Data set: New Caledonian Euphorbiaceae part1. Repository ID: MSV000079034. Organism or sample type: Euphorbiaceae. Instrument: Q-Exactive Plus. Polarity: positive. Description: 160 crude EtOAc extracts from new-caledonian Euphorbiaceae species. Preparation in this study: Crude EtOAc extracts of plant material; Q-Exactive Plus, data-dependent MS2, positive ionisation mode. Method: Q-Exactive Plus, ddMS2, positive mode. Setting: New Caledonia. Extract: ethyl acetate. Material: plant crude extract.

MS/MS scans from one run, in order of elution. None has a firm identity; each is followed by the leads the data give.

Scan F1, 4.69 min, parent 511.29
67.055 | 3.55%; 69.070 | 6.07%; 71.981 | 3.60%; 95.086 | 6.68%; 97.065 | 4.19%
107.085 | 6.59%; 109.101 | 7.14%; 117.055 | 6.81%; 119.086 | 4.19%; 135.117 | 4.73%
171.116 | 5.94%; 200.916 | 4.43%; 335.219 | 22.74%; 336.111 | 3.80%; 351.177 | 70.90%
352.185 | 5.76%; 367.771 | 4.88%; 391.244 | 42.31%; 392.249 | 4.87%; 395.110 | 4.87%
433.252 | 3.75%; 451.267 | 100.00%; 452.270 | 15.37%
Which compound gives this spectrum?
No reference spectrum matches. No confident formula. Fragments with one fitting formula: 171.116 C13H15+, 117.055 C5H9O3+, 109.101 C8H13+, 107.085 C8H11+, 95.086 C7H11+, 69.070 C5H9+.

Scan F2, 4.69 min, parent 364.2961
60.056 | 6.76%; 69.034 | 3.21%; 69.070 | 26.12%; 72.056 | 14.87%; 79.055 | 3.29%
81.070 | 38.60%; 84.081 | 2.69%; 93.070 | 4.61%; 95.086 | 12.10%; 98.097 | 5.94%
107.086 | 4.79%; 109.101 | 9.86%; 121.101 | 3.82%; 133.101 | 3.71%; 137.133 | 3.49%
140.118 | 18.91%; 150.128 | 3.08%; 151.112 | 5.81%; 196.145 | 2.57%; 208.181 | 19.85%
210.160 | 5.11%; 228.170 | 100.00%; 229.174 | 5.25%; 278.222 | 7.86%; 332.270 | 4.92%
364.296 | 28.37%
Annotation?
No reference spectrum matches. No confident formula. Fragments with one fitting formula: 140.118 C7H14N3+, 109.101 C8H13+, 98.097 C6H12N+, 95.086 C7H11+, 81.070 C6H9+, 69.070 C5H9+.

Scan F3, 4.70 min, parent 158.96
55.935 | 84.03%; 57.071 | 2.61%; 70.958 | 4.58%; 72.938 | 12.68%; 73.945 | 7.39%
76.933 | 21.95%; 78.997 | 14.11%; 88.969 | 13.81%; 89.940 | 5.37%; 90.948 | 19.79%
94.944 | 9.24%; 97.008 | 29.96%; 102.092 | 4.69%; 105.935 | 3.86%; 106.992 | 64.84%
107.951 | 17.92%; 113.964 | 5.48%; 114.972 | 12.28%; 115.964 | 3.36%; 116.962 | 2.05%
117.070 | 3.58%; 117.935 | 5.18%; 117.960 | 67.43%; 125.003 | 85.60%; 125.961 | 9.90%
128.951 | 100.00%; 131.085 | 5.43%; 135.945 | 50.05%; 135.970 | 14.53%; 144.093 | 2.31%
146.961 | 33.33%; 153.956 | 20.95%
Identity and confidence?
Probably not a sample metabolite as such: calcium adduct ion, CaC4H2NO2Na+.

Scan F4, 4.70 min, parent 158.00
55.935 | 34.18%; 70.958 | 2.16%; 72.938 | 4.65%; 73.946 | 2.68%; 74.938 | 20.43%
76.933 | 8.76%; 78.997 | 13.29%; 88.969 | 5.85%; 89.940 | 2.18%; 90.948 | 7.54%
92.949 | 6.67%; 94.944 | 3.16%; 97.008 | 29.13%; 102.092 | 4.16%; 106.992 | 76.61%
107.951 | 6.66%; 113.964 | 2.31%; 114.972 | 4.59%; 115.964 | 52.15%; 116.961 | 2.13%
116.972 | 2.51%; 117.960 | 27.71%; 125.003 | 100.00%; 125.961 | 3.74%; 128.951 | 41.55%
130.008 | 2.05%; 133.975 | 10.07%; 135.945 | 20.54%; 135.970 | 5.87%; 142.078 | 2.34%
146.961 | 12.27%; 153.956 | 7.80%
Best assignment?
Likely inorganic or metal-containing ion.

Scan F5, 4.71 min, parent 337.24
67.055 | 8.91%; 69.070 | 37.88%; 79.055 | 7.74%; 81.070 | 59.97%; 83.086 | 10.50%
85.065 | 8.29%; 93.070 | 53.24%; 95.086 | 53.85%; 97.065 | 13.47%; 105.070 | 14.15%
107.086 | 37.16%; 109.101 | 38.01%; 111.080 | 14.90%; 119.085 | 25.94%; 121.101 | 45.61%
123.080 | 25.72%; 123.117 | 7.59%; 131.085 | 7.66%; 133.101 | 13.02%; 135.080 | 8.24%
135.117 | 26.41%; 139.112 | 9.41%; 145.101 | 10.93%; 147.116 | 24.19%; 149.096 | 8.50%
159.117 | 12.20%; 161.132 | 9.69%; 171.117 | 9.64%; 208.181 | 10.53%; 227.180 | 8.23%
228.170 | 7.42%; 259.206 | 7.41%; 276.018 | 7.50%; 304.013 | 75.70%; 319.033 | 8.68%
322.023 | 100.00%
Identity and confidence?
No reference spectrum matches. No confident formula. Fragments with one fitting formula: 159.117 C12H15+, 147.116 C11H15+, 145.101 C11H13+, 131.085 C10H11+, 119.085 C9H11+, 109.101 C8H13+, 107.086 C8H11+, 105.070 C8H9+, 97.065 C6H9O+, 95.086 C7H11+, 93.070 C7H9+, 83.086 C6H11+, 81.070 C6H9+, 79.055 C6H7+, 69.070 C5H9+, 67.055 C5H7+.

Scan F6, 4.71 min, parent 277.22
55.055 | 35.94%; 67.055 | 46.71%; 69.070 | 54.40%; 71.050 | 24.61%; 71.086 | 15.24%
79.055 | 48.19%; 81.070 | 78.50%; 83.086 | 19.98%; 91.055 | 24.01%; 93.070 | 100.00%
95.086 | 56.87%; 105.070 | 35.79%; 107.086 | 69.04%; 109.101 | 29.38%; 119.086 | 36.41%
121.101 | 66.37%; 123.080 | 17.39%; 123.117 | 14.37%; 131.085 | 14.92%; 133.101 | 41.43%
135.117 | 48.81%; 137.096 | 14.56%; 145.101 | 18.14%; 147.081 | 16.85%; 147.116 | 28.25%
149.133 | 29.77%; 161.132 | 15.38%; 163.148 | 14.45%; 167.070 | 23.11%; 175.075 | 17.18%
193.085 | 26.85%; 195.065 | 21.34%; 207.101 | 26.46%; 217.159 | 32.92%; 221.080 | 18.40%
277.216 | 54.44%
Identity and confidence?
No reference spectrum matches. No confident formula. Fragments with one fitting formula: 71.086 C5H11+, 71.050 C4H7O+, 69.070 C5H9+, 67.055 C5H7+, 55.055 C4H7+.

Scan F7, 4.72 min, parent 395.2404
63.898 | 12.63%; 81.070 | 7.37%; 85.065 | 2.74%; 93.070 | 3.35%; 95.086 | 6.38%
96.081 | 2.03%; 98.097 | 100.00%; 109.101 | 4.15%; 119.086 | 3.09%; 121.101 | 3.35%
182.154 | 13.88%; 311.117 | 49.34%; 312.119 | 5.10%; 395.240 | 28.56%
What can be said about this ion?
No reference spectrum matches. No confident formula. Fragments with one fitting formula: 98.097 C6H12N+, 95.086 C7H11+, 81.070 C6H9+.

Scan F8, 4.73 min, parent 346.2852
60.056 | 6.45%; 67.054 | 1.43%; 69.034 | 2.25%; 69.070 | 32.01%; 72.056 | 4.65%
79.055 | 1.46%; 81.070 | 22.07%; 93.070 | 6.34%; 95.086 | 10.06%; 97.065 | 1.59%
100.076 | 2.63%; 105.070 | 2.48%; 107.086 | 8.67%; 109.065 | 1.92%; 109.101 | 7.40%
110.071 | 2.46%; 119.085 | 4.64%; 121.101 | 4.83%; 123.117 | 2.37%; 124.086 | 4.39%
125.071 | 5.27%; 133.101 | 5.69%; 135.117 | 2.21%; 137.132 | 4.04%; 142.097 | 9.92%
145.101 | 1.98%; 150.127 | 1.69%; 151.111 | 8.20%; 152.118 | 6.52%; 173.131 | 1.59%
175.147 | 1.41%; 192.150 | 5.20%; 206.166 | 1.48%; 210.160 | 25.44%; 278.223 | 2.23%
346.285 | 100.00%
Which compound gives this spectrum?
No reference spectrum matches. No confident formula. Fragments with one fitting formula: 152.118 C8H14N3+, 150.127 C10H16N+, 145.101 C11H13+, 142.097 C6H12N3O+, 137.132 C10H17+, 124.086 C6H10N3+, 119.085 C9H11+, 110.071 C5H8N3+, 109.101 C8H13+, 107.086 C8H11+, 105.070 C8H9+, 100.076 C5H10NO+, 95.086 C7H11+, 93.070 C7H9+, 81.070 C6H9+, 69.070 C5H9+, 69.034 C4H5O+.
